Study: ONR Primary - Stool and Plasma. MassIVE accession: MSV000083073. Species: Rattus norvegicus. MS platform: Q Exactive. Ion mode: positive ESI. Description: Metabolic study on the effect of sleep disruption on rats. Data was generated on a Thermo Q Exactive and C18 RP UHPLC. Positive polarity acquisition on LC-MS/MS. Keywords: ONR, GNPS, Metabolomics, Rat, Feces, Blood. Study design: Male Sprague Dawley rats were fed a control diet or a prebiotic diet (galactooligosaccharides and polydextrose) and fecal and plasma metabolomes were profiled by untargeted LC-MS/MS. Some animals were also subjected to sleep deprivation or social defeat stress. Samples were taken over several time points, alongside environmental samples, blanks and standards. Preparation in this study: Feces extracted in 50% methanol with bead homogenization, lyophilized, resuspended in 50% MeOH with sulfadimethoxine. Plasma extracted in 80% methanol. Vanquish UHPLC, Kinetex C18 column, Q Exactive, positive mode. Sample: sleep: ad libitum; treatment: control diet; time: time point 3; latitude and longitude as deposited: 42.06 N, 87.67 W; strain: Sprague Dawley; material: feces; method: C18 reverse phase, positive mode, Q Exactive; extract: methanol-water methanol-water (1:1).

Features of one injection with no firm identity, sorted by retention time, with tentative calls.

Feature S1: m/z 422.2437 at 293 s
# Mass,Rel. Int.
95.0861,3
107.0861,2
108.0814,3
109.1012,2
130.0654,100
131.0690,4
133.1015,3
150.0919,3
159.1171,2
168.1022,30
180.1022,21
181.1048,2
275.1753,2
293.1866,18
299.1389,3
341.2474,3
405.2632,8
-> Ion C25H32N3O3+, likely [M+H]+ of C25H31N3O3; structure open. Confidence 0.88.
Peak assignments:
293.1866 = C16H25N2O3+ (C9H7N lost)
180.1022 = C10H14NO2+
168.1022 = C9H14NO2+
130.0654 = C9H8N+

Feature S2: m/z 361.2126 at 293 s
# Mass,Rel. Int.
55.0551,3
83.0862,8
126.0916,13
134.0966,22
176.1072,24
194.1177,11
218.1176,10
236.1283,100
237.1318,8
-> Small ions: 134.0966 C9H12N+, 126.0916 C7H12NO+, 83.0862 C6H11+. Tentative formulas, best first: C20H29N2O4+, score 0.36.

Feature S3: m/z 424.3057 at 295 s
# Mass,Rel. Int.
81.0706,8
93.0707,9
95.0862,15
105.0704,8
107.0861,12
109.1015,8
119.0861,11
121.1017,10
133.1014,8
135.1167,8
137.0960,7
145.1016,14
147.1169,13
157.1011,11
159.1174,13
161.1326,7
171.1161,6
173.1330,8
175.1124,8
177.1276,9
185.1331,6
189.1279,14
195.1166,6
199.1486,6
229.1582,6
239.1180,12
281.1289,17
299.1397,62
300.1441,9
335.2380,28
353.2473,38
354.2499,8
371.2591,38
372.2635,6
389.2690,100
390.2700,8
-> Tentatively CC(CCC(=O)O)C1CCC2C3C(=O)C(O)C4CC(O)CCC4(C)C3CCC12C or a related isomer (C24H38O5, [M+NH4]+). Class: Steroids and steroid derivatives. Confidence 0.57.
Peak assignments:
389.2690 = C24H37O4+ (H2O + NH3 lost)
371.2591 = C24H35O3+ (2 H2O + NH3 lost)
353.2473 = C24H33O2+ (H9NO3 lost)
335.2380 = C24H31O+ (H11NO4 lost)
199.1486 = C15H19+
195.1166 = C15H15+
189.1279 = C13H17O+
185.1331 = C14H17+
177.1276 = C12H17O+
175.1124 = C12H15O+
173.1330 = C13H17+
161.1326 = C12H17+
159.1174 = C12H15+
157.1011 = C12H13+
147.1169 = C11H15+
145.1016 = C11H13+
137.0960 = C9H13O+
135.1167 = C10H15+
133.1014 = C10H13+
121.1017 = C9H13+
119.0861 = C9H11+
109.1015 = C8H13+
107.0861 = C8H11+
105.0704 = C8H9+
95.0862 = C7H11+
93.0707 = C7H9+
81.0706 = C6H9+

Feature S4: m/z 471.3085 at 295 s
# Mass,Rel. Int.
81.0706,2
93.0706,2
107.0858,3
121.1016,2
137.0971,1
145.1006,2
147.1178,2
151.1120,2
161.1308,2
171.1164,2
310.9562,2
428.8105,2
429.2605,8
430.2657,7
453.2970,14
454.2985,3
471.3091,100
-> Ion formula probably C27H44NaO5+.

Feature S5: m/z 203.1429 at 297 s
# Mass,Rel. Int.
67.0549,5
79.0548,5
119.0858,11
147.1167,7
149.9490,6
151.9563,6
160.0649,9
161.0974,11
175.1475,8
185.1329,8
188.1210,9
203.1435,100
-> Ion formula probably C14H19O+. Confidence 0.83.
Candidates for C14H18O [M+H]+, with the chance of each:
1,3,9-trimethyltricyclo[5.3.1.03,8]undeca-5,9-dien-2-one, CC1=CC2(C)CC3C=CCC(C)(C2=O)C13, p=0.25
8,8,11-trimethyltricyclo[5.2.2.01,5]undeca-3,10-dien-9-one, CC1=CC23CC=CC2CC1C(C)(C)C3=O, p=0.06
4,4,7,7-tetramethylcyclohepta[b]pyran, CC1(C)C=CC2=C(C=C1)C(C)(C)C=CO2, p=0.06
other, p=0.63
Peak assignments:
203.1435 = C14H19O+ (precursor)
185.1329 = C14H17+ (H2O lost)
161.0974 = C11H13O+ (C3H6 lost)
147.1167 = C11H15+ (C3H4O lost)
119.0858 = C9H11+ (C5H8O lost)
79.0548 = C6H7+ (C8H12O lost)
67.0549 = C5H7+ (C9H12O lost)

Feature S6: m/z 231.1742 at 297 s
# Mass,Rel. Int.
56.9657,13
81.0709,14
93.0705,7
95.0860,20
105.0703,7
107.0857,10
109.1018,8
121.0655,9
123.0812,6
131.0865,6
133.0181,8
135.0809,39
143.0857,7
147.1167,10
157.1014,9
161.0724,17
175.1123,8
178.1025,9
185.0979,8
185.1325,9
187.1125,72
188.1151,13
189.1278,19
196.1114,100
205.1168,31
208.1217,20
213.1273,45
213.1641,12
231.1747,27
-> Ion formula probably C16H23O+.

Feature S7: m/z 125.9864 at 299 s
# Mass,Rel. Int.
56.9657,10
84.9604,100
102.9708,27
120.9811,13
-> Probably not a sample metabolite as such: calcium adduct ion, CaC3H4NO2+. Confidence 0.65.

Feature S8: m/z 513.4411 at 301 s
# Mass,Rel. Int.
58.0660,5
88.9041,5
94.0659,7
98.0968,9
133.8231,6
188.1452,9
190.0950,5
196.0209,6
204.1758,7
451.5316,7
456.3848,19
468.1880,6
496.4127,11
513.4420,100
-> Ion formula probably C33H57N2O2+.

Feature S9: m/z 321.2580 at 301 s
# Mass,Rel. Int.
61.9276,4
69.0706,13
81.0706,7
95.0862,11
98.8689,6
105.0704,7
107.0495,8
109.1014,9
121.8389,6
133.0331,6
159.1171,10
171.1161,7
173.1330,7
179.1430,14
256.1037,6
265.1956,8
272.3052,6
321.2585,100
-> Ion formula probably C24H33+. This scan alone may not settle the call. Confidence 0.85.
Candidates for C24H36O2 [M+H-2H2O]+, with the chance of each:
CC12CCC(O)CC1=CC(O)C1C2CCC2(C)C(C3=CCCC3)CCC12, p=0.26
CC#CC(C)(O)C1CCC2C3CC=C4CC(O)CCC4(C)C3CCC21C, p=0.05
CC12CCC(C3=CCCC3)CC1=CC(O)C1C2CCC2(C)C(O)CCC12, p=0.05
C=CCC1(O)CC2C3CC=C4CC(O)CCC4(C)C3CCC2(C)C1=CC, p=0.03
other, p=0.61
Peak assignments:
321.2585 = C24H33+ (precursor)
265.1956 = C20H25+ (C4H8 lost)
173.1330 = C13H17+ (C11H16 lost)
159.1171 = C12H15+ (C12H18 lost)
109.1014 = C8H13+
105.0704 = C8H9+
95.0862 = C7H11+
81.0706 = C6H9+
69.0706 = C5H9+

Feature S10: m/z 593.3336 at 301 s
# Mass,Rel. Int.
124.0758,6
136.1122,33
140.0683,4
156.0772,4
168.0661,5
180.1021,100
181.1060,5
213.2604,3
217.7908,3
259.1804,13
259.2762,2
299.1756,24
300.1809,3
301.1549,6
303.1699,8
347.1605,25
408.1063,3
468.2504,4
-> [M+H]+ of C33H44N4O6; best candidate, uncertain: Urobilinogen, CCC1=C(C)C(Cc2[nH]c(Cc3[nH]c(CC4NC(=O)C(C)=C4CC)c(C)c3CCC(=O)O)c(CCC(=O)O)c2C)NC1=O. Class: Tetrapyrroles and derivatives. Confidence 0.61.
Candidates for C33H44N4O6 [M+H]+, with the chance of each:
Urobilinogen, CCC1=C(C)C(Cc2[nH]c(Cc3[nH]c(CC4NC(=O)C(C)=C4CC)c(C)c3CCC(=O)O)c(CCC(=O)O)c2C)NC1=O, p=0.61
CCC1=C(C)C(Cc2[nH]c(Cc3[nH]c(CC4NC(=O)C(CC)=C4C)c(C)c3CCC(=O)O)c(CCC(=O)O)c2C)NC1=O, p=0.08
other, p=0.31
Peak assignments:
468.2504 = C26H34N3O5+ (C7H11NO lost)
347.1605 = C18H23N2O5+
301.1549 = C17H21N2O3+
299.1756 = C18H23N2O2+
259.1804 = C16H23N2O+
180.1021 = C10H14NO2+
168.0661 = C8H10NO3+
136.1122 = C9H14N+
124.0758 = C7H10NO+

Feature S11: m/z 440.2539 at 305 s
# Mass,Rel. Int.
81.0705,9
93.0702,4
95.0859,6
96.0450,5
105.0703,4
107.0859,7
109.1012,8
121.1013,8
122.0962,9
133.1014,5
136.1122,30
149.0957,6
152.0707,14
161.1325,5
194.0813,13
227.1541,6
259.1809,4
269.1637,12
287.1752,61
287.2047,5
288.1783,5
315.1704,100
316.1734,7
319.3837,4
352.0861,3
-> Ion formula probably C25H34N3O4+. Another ion of the same compound would help confirm this. Confidence 0.79.
Peak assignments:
315.1704 = C18H23N2O3+ (C7H11NO lost)
287.1752 = C17H23N2O2+ (C8H11NO2 lost)
269.1637 = C14H23NO4+•
259.1809 = C16H23N2O+ (C9H11NO3 lost)
227.1541 = C15H19N2+
194.0813 = C10H12NO3+
161.1325 = C12H17+
152.0707 = C8H10NO2+
149.0957 = C10H13O+
136.1122 = C9H14N+
133.1014 = C10H13+
122.0962 = C8H12N+
121.1013 = C9H13+
109.1012 = C8H13+
107.0859 = C8H11+
96.0450 = C5H6NO+
95.0859 = C7H11+
93.0702 = C7H9+
81.0705 = C6H9+

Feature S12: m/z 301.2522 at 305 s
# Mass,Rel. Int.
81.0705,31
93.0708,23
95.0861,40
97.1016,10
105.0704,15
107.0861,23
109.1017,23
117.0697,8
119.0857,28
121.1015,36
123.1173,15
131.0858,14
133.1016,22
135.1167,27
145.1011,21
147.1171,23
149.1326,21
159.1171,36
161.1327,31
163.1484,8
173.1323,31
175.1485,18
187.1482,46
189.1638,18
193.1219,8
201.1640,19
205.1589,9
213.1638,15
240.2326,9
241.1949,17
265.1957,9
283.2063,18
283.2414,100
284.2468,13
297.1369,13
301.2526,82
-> The ion is C21H33O+. Class: Steroids and steroid derivatives. Confidence 1.00.
Peak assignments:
301.2526 = C21H33O+ (precursor)
241.1949 = C18H25+ (C3H8O lost)
213.1638 = C16H21+ (C5H12O lost)
205.1589 = C14H21O+ (C7H12 lost)
201.1640 = C15H21+ (C6H12O lost)
189.1638 = C14H21+ (C7H12O lost)
187.1482 = C14H19+ (C7H14O lost)
175.1485 = C13H19+ (C8H14O lost)
173.1323 = C13H17+ (C8H16O lost)
163.1484 = C12H19+ (C9H14O lost)
161.1327 = C12H17+ (C9H16O lost)
159.1171 = C12H15+ (C9H18O lost)
149.1326 = C11H17+ (C10H16O lost)
147.1171 = C11H15+ (C10H18O lost)
145.1011 = C11H13+ (C10H20O lost)
135.1167 = C10H15+ (C11H18O lost)
133.1016 = C10H13+ (C11H20O lost)
131.0858 = C10H11+ (C11H22O lost)
123.1173 = C9H15+ (C12H18O lost)
121.1015 = C9H13+ (C12H20O lost)
119.0857 = C9H11+ (C12H22O lost)
117.0697 = C9H9+ (C12H24O lost)
109.1017 = C8H13+ (C13H20O lost)
107.0861 = C8H11+ (C13H22O lost)
105.0704 = C8H9+ (C13H24O lost)
97.1016 = C7H13+
95.0861 = C7H11+
93.0708 = C7H9+
81.0705 = C6H9+

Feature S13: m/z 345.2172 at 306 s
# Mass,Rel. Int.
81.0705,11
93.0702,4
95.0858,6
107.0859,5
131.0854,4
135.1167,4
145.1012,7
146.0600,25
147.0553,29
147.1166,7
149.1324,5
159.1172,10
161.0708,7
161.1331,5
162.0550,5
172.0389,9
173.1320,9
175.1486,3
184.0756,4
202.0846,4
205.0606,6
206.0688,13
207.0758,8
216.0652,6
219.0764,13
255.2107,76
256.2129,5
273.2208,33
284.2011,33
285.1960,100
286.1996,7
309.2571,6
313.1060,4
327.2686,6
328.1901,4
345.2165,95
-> Ion C20H29N2O3+, likely [M+H]+ of C20H28N2O3; structure open. This scan alone may not settle the call. Confidence 0.80.
Peak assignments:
345.2165 = C20H29N2O3+ (precursor)
285.1960 = C18H25N2O+ (C2H4O2 lost)
284.2011 = C19H26NO+ (CH3NO2 lost)
255.2107 = C19H27+ (CH2N2O3 lost)
219.0764 = C11H11N2O3+ (C9H18 lost)
216.0652 = C12H10NO3+ (C8H19N lost)
206.0688 = C10H10N2O3+•
205.0606 = C10H9N2O3+ (C10H20 lost)
173.1320 = C13H17+ (C7H12N2O3 lost)
172.0389 = C10H6NO2+ (C10H23NO lost)
162.0550 = C9H8NO2+ (C11H21NO lost)
161.1331 = C12H17+ (C8H12N2O3 lost)
161.0708 = C9H9N2O+ (C11H20O2 lost)
159.1172 = C12H15+ (C8H14N2O3 lost)
149.1324 = C11H17+ (C9H12N2O3 lost)
147.1166 = C11H15+ (C9H14N2O3 lost)
147.0553 = C8H7N2O+ (C12H22O2 lost)
146.0600 = C9H8NO+ (C11H21NO2 lost)
145.1012 = C11H13+
135.1167 = C10H15+
107.0859 = C8H11+
95.0858 = C7H11+
81.0705 = C6H9+

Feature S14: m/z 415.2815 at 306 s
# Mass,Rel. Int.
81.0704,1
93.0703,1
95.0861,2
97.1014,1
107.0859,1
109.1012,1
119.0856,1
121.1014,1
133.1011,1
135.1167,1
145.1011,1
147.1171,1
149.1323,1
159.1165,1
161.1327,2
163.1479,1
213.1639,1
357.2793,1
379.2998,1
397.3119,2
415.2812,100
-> [M+Na]+ of C24H40O4; probably ChenoDeoxyCholic acid, CC(CCC(=O)O)C1CCC2C3C(O)CC4CC(O)CCC4(C)C3CCC12C or a near isomer. Class: Steroids and steroid derivatives. Confidence 0.79.
Candidates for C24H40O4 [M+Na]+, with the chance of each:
Deoxycholic acid, CC(CCC(=O)O)C1CCC2C3CCC4CC(O)CCC4(C)C3CC(O)C12C, p=0.30
CC(CCC(=O)O)C1CCC2C3CCC4CC(O)CCC4(C)C3C(O)CC12C, p=0.07
ChenoDeoxyCholic acid, CC(CCC(=O)O)C1CCC2C3C(O)CC4CC(O)CCC4(C)C3CCC12C, p=0.07
other, p=0.56
Peak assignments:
415.2812 = C24H40NaO4+ (precursor)
357.2793 = C24H37O2+ (H3NaO2 lost)
213.1639 = C16H21+
163.1479 = C12H19+
161.1327 = C12H17+
159.1165 = C12H15+
149.1323 = C11H17+
147.1171 = C11H15+
145.1011 = C11H13+
135.1167 = C10H15+
133.1011 = C10H13+
121.1014 = C9H13+
119.0856 = C9H11+
109.1012 = C8H13+
107.0859 = C8H11+
97.1014 = C7H13+
95.0861 = C7H11+
93.0703 = C7H9+
81.0704 = C6H9+

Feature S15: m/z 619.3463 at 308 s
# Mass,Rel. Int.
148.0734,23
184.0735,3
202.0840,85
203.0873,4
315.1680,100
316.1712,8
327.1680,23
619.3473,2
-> Likely Stercobilinogen, CCC1C(=O)NC(Cc2[nH]c(Cc3[nH]c(CC4NC(=O)C(C)C4CC)c(C)c3CCC(=O)O)c(CCC(=O)O)c2C)C1C (C33H48N4O6, [M+Na]+). Confidence 0.77.
Candidates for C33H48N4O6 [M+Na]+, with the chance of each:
Stercobilinogen, CCC1C(=O)NC(Cc2[nH]c(Cc3[nH]c(CC4NC(=O)C(C)C4CC)c(C)c3CCC(=O)O)c(CCC(=O)O)c2C)C1C, p=0.77
other, p=0.23
Peak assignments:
619.3473 = C33H48N4NaO6+ (precursor)
202.0840 = C10H13NNaO2+
148.0734 = C7H11NNaO+

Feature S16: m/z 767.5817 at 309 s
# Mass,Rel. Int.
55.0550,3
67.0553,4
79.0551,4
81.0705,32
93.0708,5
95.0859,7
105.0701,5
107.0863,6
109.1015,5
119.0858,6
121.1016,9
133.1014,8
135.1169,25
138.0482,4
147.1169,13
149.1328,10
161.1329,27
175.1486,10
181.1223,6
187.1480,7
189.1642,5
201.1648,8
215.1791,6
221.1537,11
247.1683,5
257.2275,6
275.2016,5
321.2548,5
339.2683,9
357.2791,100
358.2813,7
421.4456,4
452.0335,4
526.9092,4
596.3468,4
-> Tentatively CC(CCC(=O)OC1CCC2(C)C(CCC3C2CC(O)C2(C)C(C(C)CCC(=O)O)CCC32)C1)C1CCC2C3CCC4CC(O)CCC4(C)C3CC(O)C12C or a related isomer (C48H78O7, [M+H]+). Class: Steroids and steroid derivatives. Confidence 0.51.
Peak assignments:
357.2791 = C24H37O2+
339.2683 = C24H35O+
275.2016 = C18H27O2+
257.2275 = C19H29+
221.1537 = C14H21O2+
215.1791 = C16H23+
201.1648 = C15H21+
189.1642 = C14H21+
187.1480 = C14H19+
181.1223 = C11H17O2+
175.1486 = C13H19+
161.1329 = C12H17+
149.1328 = C11H17+
147.1169 = C11H15+
135.1169 = C10H15+
133.1014 = C10H13+
121.1016 = C9H13+
119.0858 = C9H11+
109.1015 = C8H13+
107.0863 = C8H11+
105.0701 = C8H9+
95.0859 = C7H11+
93.0708 = C7H9+
81.0705 = C6H9+
79.0551 = C6H7+
67.0553 = C5H7+
